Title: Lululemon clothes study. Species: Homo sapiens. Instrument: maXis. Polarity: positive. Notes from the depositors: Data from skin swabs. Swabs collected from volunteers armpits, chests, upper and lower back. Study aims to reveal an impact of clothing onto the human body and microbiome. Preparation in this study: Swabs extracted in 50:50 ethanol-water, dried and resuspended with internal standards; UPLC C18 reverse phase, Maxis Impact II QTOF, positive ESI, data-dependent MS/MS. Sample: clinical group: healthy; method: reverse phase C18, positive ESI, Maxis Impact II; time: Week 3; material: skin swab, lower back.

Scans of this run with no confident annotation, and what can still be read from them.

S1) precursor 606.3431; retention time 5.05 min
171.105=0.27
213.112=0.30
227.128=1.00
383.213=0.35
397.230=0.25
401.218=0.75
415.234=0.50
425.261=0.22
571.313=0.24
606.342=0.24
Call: Composition C29H52NO12+; not identified further. Class: Glycerolipids. A better scan would help confirm this. (p = 0.92).
Peaks:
  606.342 C29H52NO12+ (precursor)
  571.313 C29H47O11+ loss of H2O + NH3
  415.234 C21H35O8+
  401.218 C20H33O8+
  227.128 C12H19O4+
  213.112 C11H17O4+

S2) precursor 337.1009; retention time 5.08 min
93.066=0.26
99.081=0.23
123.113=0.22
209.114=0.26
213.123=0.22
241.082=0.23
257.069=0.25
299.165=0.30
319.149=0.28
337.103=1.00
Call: Ion formula probably C18H18NaO5+. This ion alone may not settle the call. Some main peaks are unassigned, so the spectrum may be mixed.

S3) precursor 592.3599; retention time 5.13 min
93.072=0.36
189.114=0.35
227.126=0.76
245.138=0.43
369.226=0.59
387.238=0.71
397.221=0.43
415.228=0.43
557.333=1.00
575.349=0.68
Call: Fragments with one fitting formula: 93.072 C7H9+. Formula: undetermined. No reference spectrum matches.

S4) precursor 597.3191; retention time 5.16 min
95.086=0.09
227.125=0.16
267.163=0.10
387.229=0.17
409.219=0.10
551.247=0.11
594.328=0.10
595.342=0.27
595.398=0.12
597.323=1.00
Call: Ion formula probably C29H50NaO11+. This ion alone may not settle the call. (p = 0.80).
Peaks:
  597.323 C29H50NaO11+ (precursor)
  95.086 C7H11+

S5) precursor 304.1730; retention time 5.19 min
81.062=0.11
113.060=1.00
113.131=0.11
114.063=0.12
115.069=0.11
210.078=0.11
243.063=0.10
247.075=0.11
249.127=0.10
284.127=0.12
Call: Ion formula probably C14H26NO6+. A better scan would help confirm this. (p = 0.65).
Structure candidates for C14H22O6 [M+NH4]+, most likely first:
  C=C(C)C(=O)OCCOCCOCCOC(=O)C(=C)C: 0.31
  CC=CC(=O)OCCOCCOCCOC(=O)C=CC: 0.03
  something else: 0.66
Peaks:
  113.131 C8H17+
  113.060 C6H9O2+

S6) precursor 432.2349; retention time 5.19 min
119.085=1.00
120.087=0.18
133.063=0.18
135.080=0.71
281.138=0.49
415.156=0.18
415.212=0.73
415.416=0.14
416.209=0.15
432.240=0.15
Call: Composition C24H34NO6+; not identified further. A better scan would help confirm this. (p = 0.93).
Peaks:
  432.240 C24H34NO6+ (precursor)
  416.209 C23H30NO6+ loss of CH4
  415.212 C24H31O6+ loss of NH3
  281.138 C15H21O5+
  135.080 C9H11O+
  133.063 C9H9O+
  119.085 C9H11+

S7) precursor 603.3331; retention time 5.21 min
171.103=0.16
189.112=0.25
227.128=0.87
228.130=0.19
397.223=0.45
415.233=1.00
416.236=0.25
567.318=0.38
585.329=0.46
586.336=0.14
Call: Ion formula probably C30H51O12+.
Peaks:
  585.329 C30H49O11+ loss of H2O
  567.318 C30H47O10+ loss of 2 H2O
  415.233 C21H35O8+
  397.223 C21H33O7+
  227.128 C12H19O4+
  189.112 C9H17O4+
  171.103 C9H15O3+

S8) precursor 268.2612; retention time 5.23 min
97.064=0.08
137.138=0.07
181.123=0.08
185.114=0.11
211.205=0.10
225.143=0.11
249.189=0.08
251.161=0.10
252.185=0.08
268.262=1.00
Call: Ion formula probably C17H34NO+. A better scan would help confirm this.

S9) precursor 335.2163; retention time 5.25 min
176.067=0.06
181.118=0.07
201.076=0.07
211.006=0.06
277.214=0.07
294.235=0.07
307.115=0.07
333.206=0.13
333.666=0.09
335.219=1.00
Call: Ion formula probably C18H32NaO4+. This ion alone may not settle the call.

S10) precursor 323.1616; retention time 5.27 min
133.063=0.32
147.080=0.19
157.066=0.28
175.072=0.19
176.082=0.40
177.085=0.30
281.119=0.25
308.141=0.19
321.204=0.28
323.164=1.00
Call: Ion formula probably C16H23N2O5+. This spectrum alone may not be enough to confirm it. (p = 0.67).
Structure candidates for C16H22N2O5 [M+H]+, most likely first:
  OCC1OC(O)C(NCCc2c[nH]c3ccccc23)C(O)C1O (in silico): 0.08
  NCCc1cn(C2OC(CO)C(O)C(O)C2O)c2ccccc12: 0.04
  something else: 0.88
Peaks:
  323.164 C16H23N2O5+ (precursor)
  175.072 C6H11N2O4+
  157.066 C11H9O+
  147.080 C10H11O+
  133.063 C9H9O+

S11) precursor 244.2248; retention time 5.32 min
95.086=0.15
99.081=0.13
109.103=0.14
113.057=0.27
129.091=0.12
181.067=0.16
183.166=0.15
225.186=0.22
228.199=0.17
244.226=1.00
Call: Composition C14H30NO2+; not identified further. A better scan would help confirm this.

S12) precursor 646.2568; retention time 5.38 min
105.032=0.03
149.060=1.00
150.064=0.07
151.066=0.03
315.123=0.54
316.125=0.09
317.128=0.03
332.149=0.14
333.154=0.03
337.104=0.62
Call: [2M+NH4]+ of C18H18O5; best candidate, uncertain: Diethylene glycol dibenzoate, O=C(OCCOCCOC(=O)c1ccccc1)c1ccccc1. This ion alone may not settle the call. (p = 0.52).
Peaks:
  332.149 C18H22NO5+
  315.123 C18H19O5+
  149.060 C9H9O2+

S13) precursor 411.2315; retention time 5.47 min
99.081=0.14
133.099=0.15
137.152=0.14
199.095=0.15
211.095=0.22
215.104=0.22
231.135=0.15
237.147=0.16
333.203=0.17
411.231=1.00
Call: Ion formula probably C20H36NaO7+. This ion alone may not settle the call.

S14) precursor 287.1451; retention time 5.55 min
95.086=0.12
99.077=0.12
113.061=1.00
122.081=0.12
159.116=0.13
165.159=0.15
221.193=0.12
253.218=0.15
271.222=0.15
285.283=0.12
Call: Ion formula probably C14H23O6+. A better scan would help confirm this. (p = 0.65).
Structure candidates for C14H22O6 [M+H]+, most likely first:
  C=C(C)C(=O)OCCOCCOCCOC(=O)C(=C)C: 0.38
  something else: 0.62
Peaks:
  159.116 C12H15+
  113.061 C6H9O2+
  95.086 C7H11+

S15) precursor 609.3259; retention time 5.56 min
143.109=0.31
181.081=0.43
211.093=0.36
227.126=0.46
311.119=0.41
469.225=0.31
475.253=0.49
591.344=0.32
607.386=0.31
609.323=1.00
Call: Ion formula probably C30H50NaO11+. This ion alone may not settle the call.

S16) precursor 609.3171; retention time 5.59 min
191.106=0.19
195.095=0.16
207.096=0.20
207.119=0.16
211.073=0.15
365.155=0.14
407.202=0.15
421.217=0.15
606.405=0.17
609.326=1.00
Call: Ion formula probably C30H50NaO11+. This ion alone may not settle the call.

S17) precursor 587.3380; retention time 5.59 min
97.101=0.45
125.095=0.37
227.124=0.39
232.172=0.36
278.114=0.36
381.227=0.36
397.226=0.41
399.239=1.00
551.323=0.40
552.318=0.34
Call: Ion formula probably C30H51O11+.
Peaks:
  551.323 C30H47O9+ loss of 2 H2O
  399.239 C21H35O7+
  397.226 C21H33O7+
  381.227 C21H33O6+
  125.095 C8H13O+
  97.101 C7H13+

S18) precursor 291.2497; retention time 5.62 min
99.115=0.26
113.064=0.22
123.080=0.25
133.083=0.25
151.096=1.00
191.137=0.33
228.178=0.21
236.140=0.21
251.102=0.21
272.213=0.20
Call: Ion formula probably C16H35O4+. A better scan would help confirm this. Some main peaks are unassigned, so the spectrum may be mixed.

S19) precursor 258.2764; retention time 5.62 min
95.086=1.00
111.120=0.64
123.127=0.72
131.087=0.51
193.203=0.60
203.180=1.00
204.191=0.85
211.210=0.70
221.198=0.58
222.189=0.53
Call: Ion formula probably C16H36NO+. A better scan would help confirm this. Some main peaks are unassigned, so the spectrum may be mixed.

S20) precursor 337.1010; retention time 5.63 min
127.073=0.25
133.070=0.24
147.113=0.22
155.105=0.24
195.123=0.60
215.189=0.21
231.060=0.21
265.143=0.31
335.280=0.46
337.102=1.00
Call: Ion formula probably C18H18NaO5+. This ion alone may not settle the call.

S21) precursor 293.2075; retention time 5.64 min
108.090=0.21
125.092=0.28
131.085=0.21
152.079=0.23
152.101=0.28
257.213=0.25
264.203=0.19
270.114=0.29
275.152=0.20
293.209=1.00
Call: Ion formula probably C18H29O3+. A better scan would help confirm this. Some main peaks are unassigned, so the spectrum may be mixed.

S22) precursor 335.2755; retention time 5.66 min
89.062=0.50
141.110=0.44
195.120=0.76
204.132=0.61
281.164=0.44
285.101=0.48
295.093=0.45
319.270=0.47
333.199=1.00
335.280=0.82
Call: Ion formula probably C18H39O5+. A better scan would help confirm this. Some main peaks are unassigned, so the spectrum may be mixed.

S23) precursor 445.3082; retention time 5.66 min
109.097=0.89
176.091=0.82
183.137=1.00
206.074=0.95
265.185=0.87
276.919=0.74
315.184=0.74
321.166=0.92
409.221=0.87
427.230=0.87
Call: Ion formula probably C22H46NaO7+. This ion alone may not settle the call.

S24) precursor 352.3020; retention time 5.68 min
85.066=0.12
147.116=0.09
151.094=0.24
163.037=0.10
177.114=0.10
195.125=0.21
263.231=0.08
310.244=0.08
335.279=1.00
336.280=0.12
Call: Formula: undetermined. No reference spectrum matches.

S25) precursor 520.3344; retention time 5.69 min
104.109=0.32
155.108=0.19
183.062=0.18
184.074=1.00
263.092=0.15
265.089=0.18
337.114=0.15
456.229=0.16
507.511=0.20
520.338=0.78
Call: Composition C26H51NO7P+; not identified further. A better scan would help confirm this.

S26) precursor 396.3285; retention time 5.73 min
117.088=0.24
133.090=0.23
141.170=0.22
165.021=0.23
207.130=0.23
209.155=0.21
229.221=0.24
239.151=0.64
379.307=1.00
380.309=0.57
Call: Ion formula probably C20H46NO6+. Some main peaks are unassigned, so the spectrum may be mixed.

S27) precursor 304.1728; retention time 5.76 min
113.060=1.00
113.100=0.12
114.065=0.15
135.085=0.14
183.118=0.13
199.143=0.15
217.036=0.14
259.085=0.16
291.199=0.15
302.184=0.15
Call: Ion formula probably C14H26NO6+. A better scan would help confirm this.

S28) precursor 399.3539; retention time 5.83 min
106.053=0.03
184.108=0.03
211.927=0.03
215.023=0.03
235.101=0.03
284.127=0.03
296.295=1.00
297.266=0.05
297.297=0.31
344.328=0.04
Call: [M+H]+ of C23H46N2O3; probably pendecamaine, CCCCCCCCCCCCCCCC(=O)NCCC[N+](C)(C)CC(=O)[O-] or a near isomer. A better scan would help confirm this. (p = 0.76).
Structure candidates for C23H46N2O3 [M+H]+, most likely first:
  pendecamaine, CCCCCCCCCCCCCCCC(=O)NCCC[N+](C)(C)CC(=O)[O-]: 0.76
  something else: 0.24
Peaks:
  296.295 C19H38NO+

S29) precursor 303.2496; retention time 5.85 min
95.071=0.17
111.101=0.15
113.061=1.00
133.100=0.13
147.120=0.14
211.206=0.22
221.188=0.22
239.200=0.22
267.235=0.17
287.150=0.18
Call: Ion formula probably C17H35O4+. A better scan would help confirm this. (p = 0.76).
Peaks:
  267.235 C17H31O2+ loss of 2 H2O
  239.200 C15H27O2+ loss of C2H8O2
  221.188 C15H25O+ loss of C2H10O3
  211.206 C14H27O+ loss of C3H8O3
  133.100 C10H13+
  113.061 C6H9O2+

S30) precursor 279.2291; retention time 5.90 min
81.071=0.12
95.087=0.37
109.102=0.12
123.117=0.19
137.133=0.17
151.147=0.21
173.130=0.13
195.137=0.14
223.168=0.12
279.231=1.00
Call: Ion formula probably C18H31O2+. (p = 0.59).
Peaks:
  279.231 C18H31O2+ (precursor)
  223.168 C14H23O2+ loss of C4H8
  195.137 C12H19O2+ loss of C6H12
  151.147 C11H19+
  137.133 C10H17+
  123.117 C9H15+
  109.102 C8H13+
  95.087 C7H11+
  81.071 C6H9+

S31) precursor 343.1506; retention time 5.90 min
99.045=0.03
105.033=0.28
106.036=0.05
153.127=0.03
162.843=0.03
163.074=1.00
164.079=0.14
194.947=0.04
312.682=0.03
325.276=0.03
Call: [M+H]+ of C20H22O5; probably Di(propylene glycol) dibenzoate, CC(COCC(C)OC(=O)c1ccccc1)OC(=O)c1ccccc1 or a near isomer. A better scan would help confirm this. (p = 0.70).
Structure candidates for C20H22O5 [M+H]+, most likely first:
  Di(propylene glycol) dibenzoate, CC(COCC(C)OC(=O)c1ccccc1)OC(=O)c1ccccc1: 0.47
  2-(2-benzoyloxypropoxy)propyl benzoate, CC(COC(=O)c1ccccc1)OCC(C)OC(=O)c1ccccc1: 0.06
  3-(3-benzoyloxypropoxy)propyl benzoate, O=C(OCCCOCCCOC(=O)c1ccccc1)c1ccccc1: 0.04
  something else: 0.43
Peaks:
  163.074 C10H11O2+
  105.033 C7H5O+

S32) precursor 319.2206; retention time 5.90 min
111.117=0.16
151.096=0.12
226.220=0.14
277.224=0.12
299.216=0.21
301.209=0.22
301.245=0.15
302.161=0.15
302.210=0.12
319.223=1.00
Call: Neutral losses: H2O to 301.209, HF to 299.216. Fragments with one fitting formula: 111.117 C8H15+. Formula: undetermined. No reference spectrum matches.

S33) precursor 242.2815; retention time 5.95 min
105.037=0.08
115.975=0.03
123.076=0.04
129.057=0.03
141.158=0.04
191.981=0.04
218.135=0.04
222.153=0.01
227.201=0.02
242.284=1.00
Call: Ion formula probably C16H36N+. A better scan would help confirm this.

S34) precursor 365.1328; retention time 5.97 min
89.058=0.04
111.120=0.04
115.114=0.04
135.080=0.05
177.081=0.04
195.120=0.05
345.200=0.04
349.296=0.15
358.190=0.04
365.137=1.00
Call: Ion formula probably C20H22NaO5+. This ion alone may not settle the call.
